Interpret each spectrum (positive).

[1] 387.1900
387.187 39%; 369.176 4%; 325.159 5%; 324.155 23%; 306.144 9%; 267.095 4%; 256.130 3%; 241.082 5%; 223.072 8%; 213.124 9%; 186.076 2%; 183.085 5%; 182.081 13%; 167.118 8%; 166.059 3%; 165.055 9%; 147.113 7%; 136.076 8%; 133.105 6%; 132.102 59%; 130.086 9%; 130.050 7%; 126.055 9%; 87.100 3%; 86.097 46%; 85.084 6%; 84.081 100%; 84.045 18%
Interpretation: Ion formula probably C16H27N4O7+. (p = 0.66). Observed at 0.4 min.
Fragment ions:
  84.045 C4H6NO+
  84.081 C5H10N+
  86.097 C5H12N+
  126.055 C6H8NO2+
  130.050 C5H8NO3+
  130.086 C6H12NO2+
  132.102 C6H14NO2+
  136.076 C8H10NO+
  147.113 C6H15N2O2+
  165.055 C9H9O3+
  167.118 C9H15N2O+
  182.081 C9H12NO3+
  213.124 C10H17N2O3+
  223.072 C10H11N2O4+
  241.082 C10H13N2O5+
  306.144 C15H20N3O4+ (loss of CH7NO3)
  324.155 C15H22N3O5+ (loss of CH5NO2)
  369.176 C16H25N4O6+ (loss of H2O)
  387.187 precursor

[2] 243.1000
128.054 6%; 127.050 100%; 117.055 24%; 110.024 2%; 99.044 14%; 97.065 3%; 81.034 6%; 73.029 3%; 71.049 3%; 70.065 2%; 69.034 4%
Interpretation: [M+H]+ of C10H14N2O5; best candidate, uncertain: Thymidine, Cc1cn(C2CC(O)C(CO)O2)c(=O)[nH]c1=O. Likely class: Pyrimidine nucleosides. (p = 0.65). Observed at 0.5 min.
Candidates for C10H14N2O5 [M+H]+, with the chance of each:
  Thymidine, Cc1cn(C2CC(O)C(CO)O2)c(=O)[nH]c1=O (0.65)
  none of these (0.35)
Fragment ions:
  69.034 C4H5O+
  81.034 C5H5O+
  99.044 C5H7O2+
  117.055 C5H9O3+
  127.050 C5H7N2O2+

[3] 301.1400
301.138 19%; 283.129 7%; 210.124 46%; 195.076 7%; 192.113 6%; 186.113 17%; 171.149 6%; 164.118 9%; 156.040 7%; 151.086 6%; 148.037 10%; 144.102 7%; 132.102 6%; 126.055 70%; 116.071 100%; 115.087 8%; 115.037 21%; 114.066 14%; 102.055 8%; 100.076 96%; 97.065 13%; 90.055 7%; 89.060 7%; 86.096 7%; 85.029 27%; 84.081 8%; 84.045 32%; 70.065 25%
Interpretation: Candidate ion formulas, none certain: C13H21N2O6+ (score 0.86, explains 92%). The first would be C13H20N2O6 as [M+H]+. Under C13H21N2O6+: assigned ions: 283.129 C13H19N2O5+, 195.076 C9H11N2O3+, 186.113 C9H16NO3+, 171.149 C9H19N2O+, 151.086 C8H11N2O+, 144.102 C7H14NO2+, 132.102 C6H14NO2+, 126.055 C6H8NO2+, 116.071 C5H10NO2+, 115.087 C5H11N2O+, 102.055 C4H8NO2+, 100.076 C5H10NO+, 97.065 C6H9O+, 90.055 C3H8NO2+, 89.060 C4H9O2+, 86.096 C5H12N+, 85.029 C4H5O2+, 84.081 C5H10N+, 84.045 C4H6NO+, 70.065 C4H8N+. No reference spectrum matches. Observed at 0.4 min.

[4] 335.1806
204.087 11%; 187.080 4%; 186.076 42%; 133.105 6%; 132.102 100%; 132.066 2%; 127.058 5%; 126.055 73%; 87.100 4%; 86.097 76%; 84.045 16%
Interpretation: Ion formula probably C14H27N2O7+. (p = 0.51). Observed at 0.4 min.
Fragment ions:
  84.045 C4H6NO+
  86.097 C5H12N+
  126.055 C6H8NO2+
  132.102 C6H14NO2+
  186.076 C8H12NO4+
  204.087 C8H14NO5+

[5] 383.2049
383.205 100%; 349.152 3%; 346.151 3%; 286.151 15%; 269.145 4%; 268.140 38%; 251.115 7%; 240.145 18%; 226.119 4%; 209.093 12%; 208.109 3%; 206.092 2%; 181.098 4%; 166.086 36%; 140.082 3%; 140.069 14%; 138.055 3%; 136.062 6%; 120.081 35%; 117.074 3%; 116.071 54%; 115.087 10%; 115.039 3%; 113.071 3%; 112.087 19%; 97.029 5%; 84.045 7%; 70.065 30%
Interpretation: Likely formula C16H26N6O5 ([M+H]+, ion C16H27N6O5+). (p = 0.75). Observed at 0.6 min.
Candidates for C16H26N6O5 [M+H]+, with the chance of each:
  N=C(N)NCCCC(NC(=O)C1CCC(=O)N1)C(=O)N1CCCC1C(=O)O (in silico) (0.15)
  none of these (0.85)
Fragment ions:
  70.065 C4H8N+
  84.045 C4H6NO+
  97.029 C5H5O2+
  112.087 C5H10N3+
  113.071 C5H9N2O+
  115.039 C5H7O3+
  115.087 C5H11N2O+
  116.071 C5H10NO2+
  120.081 C8H10N+
  136.062 C5H6N5+
  138.055 C7H8NO2+
  140.082 C6H10N3O+
  166.086 C9H12NO2+
  181.098 C9H13N2O2+
  206.092 C10H12N3O2+
  208.109 C10H14N3O2+
  209.093 C10H13N2O3+
  226.119 C10H16N3O3+
  240.145 C10H18N5O2+
  251.115 C11H15N4O3+
  268.140 C11H18N5O3+
  286.151 C11H20N5O4+ (loss of C5H7NO)
  383.205 precursor

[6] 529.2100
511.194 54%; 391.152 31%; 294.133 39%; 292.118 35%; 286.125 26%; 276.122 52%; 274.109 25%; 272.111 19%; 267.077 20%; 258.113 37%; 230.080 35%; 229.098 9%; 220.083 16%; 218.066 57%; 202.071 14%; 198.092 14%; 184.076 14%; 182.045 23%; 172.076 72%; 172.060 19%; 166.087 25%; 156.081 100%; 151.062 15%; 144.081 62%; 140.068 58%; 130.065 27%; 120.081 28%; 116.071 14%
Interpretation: Small ions: 156.081 C11H10N+, 144.081 C10H10N+, 130.065 C9H8N+, 120.081 C8H10N+, 116.071 C5H10NO2+. Possible markers: 130.065 (indole methylene), 120.081 (phenylalanine immonium). Formula: undetermined. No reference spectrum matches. Observed at 0.5 min.

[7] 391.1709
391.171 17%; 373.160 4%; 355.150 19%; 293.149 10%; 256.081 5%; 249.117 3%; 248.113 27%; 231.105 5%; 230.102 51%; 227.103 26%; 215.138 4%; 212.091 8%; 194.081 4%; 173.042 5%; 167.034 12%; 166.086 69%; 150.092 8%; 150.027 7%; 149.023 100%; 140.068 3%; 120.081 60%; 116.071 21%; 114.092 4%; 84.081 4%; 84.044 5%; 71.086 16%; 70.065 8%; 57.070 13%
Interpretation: Ion formula probably C16H27N2O9+. This ion alone may not settle the call. (p = 0.63). Observed at 0.5 min.
Fragment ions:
  57.070 C4H9+
  70.065 C4H8N+
  71.086 C5H11+
  84.044 C4H6NO+
  84.081 C5H10N+
  116.071 C5H10NO2+
  120.081 C8H10N+
  149.023 C8H5O3+
  150.092 C9H12NO+
  166.086 C9H12NO2+
  167.034 C8H7O4+
  212.091 C10H14NO4+
  215.138 C10H19N2O3+
  227.103 C10H15N2O4+
  230.102 C10H16NO5+
  248.113 C10H18NO6+
  256.081 C11H14NO6+
  293.149 C15H21N2O4+ (loss of CH6O5)
  355.150 C16H23N2O7+ (loss of 2 H2O)
  391.171 precursor

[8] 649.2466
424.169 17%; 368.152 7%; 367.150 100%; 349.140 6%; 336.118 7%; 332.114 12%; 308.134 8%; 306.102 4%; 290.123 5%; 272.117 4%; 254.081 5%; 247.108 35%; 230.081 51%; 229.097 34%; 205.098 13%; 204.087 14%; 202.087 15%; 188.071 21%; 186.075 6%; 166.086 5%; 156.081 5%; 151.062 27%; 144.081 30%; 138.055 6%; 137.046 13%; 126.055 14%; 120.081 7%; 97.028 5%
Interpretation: Small ions: 144.081 C10H10N+, 120.081 C8H10N+. Formula: undetermined. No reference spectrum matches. Observed at 0.5 min.

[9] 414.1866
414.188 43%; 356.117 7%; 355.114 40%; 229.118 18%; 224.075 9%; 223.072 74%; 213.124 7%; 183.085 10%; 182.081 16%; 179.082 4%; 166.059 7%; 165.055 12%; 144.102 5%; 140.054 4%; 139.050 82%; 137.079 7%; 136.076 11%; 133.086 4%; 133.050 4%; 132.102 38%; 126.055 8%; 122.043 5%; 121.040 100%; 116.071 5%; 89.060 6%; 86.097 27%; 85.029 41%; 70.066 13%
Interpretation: Ion formula probably C18H28N3O8+. (p = 0.70). Observed at 0.4 min.
Candidates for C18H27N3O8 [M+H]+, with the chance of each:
  C[N+](C)(C)CC(CC(=O)[O-])OC(=O)c1cn(C2OC(CO)C(O)C2O)ccc1=N (in silico) (0.11)
  none of these (0.89)
Fragment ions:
  70.066 C4H8N+
  85.029 C4H5O2+
  86.097 C5H12N+
  89.060 C4H9O2+
  116.071 C5H10NO2+
  121.040 C6H5N2O+
  126.055 C6H8NO2+
  132.102 C6H14NO2+
  136.076 C8H10NO+
  139.050 C6H7N2O2+
  144.102 C7H14NO2+
  165.055 C9H9O3+
  182.081 C9H12NO3+
  213.124 C10H17N2O3+
  223.072 C10H11N2O4+
  229.118 C10H17N2O4+
  355.114 C15H19N2O8+ (loss of C3H9N)
  414.188 precursor

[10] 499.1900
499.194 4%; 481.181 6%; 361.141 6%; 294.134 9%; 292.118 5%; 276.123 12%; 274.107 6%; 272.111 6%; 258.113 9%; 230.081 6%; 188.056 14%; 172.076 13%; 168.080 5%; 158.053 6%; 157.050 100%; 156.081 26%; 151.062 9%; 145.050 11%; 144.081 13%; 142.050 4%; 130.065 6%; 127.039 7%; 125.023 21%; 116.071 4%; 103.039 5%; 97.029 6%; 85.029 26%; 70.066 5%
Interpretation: Small ions: 156.081 C11H10N+, 144.081 C10H10N+, 130.065 C9H8N+, 103.039 C4H7O3+, 85.029 C4H5O2+. Candidate ion formulas, none certain: C26H31N2O6S+ (score 0.24, explains 97%); C22H31N2O11+ (score 0.14, explains 97%). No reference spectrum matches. Observed at 0.5 min.

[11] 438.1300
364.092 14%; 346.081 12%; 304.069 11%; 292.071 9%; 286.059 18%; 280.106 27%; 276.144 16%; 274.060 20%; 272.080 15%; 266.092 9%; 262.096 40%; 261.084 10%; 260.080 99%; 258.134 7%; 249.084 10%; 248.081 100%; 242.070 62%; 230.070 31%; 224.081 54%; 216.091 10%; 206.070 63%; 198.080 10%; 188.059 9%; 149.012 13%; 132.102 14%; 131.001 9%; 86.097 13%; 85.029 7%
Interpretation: Mass differences fit C6H8O6 to 262.096. Small ions: 86.097 C5H12N+, 85.029 C4H5O2+. Candidate ion formulas, none certain: C20H25NO8P+ (score 0.22, explains 97%); C22H20N3O7+ (score 0.12, explains 93%). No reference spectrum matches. Observed at 0.5 min.

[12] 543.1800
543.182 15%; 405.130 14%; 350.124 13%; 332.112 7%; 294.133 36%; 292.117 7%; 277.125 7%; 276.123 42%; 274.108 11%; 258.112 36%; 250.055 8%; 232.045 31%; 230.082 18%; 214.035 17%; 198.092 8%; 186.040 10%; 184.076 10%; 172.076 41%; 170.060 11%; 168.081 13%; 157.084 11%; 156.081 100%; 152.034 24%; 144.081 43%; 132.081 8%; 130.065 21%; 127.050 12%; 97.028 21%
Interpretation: Small ions: 156.081 C11H10N+, 144.081 C10H10N+, 132.081 C9H10N+, 130.065 C9H8N+. Possible markers: 130.065 (indole methylene). Candidate ion formulas, none certain: C21H32N2NaO13+ (score 0.10, explains 100%); C27H31N2O8S+ (score 0.09, explains 97%). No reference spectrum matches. Observed at 0.5 min.

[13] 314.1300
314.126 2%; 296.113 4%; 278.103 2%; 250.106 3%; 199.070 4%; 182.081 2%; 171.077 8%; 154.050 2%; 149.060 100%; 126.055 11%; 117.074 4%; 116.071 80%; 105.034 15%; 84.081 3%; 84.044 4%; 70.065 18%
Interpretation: Small ions: 116.071 C5H10NO2+, 70.065 C4H8N+. Possible markers: 70.065 (proline immonium). Formula: undetermined. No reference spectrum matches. Observed at 0.5 min.

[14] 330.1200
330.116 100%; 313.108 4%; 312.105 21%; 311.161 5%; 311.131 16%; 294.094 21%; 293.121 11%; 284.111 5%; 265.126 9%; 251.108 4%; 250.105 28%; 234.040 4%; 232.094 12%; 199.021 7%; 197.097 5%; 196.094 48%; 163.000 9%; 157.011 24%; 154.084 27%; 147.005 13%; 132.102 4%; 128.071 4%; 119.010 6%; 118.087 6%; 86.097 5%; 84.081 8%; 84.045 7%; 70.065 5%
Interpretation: Small ions: 118.087 C5H12NO2+, 86.097 C5H12N+, 84.081 C5H10N+, 84.045 C4H6NO+, 70.065 C4H8N+. Possible markers: 84.081 (lysine or pipecolate immonium). Formula: undetermined. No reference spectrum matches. Observed at 0.5 min.

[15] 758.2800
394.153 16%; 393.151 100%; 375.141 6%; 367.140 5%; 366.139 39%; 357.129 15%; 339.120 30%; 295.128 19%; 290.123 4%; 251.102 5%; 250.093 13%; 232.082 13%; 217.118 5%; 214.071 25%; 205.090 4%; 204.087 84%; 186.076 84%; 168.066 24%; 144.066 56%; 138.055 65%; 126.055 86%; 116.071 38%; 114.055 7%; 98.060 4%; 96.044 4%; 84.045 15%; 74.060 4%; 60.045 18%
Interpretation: Ion formula probably C29H48N3O20+. (p = 0.58). Observed at 0.4 min.
Candidates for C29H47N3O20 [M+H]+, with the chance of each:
  CC(=O)NC1C(OC2C(O)C(COC3(C(=O)O)CC(O)C(NC(C)=O)C(C(O)C(O)COC(C)=O)O3)OC(O)C2NC(C)=O)OC(CO)C(O)C1O (0.37)
  none of these (0.63)
Fragment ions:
  60.045 C2H6NO+
  74.060 C3H8NO+
  84.045 C4H6NO+
  98.060 C5H8NO+
  114.055 C5H8NO2+
  116.071 C5H10NO2+
  126.055 C6H8NO2+
  138.055 C7H8NO2+
  144.066 C6H10NO3+
  168.066 C8H10NO3+
  186.076 C8H12NO4+
  204.087 C8H14NO5+
  214.071 C9H12NO5+
  217.118 C9H17N2O4+
  232.082 C9H14NO6+
  250.093 C9H16NO7+
  251.102 C12H15N2O4+
  290.123 C12H20NO7+
  295.128 C14H19N2O5+
  366.139 C14H24NO10+

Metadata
Sample origin: Homo sapiens
Acquired on: Q Exactive
Run details: time: day 5; method: C18 reverse phase, positive ESI, Q Exactive; material: feces; extract: ethanol-water (9:1)
Keywords: SEED, untargeted metabolomics, fecal
